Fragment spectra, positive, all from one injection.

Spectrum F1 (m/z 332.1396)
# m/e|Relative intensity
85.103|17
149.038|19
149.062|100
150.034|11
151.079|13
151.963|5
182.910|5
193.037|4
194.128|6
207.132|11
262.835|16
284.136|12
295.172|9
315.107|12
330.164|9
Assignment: Losses from the precursor: CH4S to 284.136. Small ions: 85.103 C6H13+. Formula: undetermined. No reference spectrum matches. RT 527 s.

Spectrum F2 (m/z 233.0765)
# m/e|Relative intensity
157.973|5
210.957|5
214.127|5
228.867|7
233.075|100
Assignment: Best ion formula, uncertain: C11H14NaO4+. This ion alone may not settle the call. RT 321 s.

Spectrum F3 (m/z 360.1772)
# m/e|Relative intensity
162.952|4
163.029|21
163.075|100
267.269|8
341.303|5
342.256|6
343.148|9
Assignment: Composition C20H26NO5+; not identified further. This scan alone may not settle the call. RT 461 s.
Peaks: 163.075 = C10H11O2+ (loss of C10H15NO3)

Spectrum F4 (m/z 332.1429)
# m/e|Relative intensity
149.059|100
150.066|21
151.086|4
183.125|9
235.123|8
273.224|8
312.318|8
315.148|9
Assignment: Ranked ion formulas (unconfirmed): C17H22N3O2S+, score 0.19. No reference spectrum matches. RT 454 s.

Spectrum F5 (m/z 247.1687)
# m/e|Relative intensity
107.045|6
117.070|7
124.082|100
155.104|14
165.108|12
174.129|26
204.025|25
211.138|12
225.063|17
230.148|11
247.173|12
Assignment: Best ion formula, uncertain: C12H19N6+. This scan alone may not settle the call. Much of the strong signal is not assigned to this ion. RT 387 s.

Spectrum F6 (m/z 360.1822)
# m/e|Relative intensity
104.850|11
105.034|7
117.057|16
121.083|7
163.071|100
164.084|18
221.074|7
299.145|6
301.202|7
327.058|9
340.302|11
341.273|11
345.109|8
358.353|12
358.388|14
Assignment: Composition C20H26NO5+; not identified further. This scan alone may not settle the call. Much of the strong signal is not assigned to this ion. RT 413 s.

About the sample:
Acquired on: maXis
Study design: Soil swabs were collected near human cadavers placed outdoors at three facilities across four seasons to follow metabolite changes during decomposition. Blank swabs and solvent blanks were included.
Run type: blank
Method: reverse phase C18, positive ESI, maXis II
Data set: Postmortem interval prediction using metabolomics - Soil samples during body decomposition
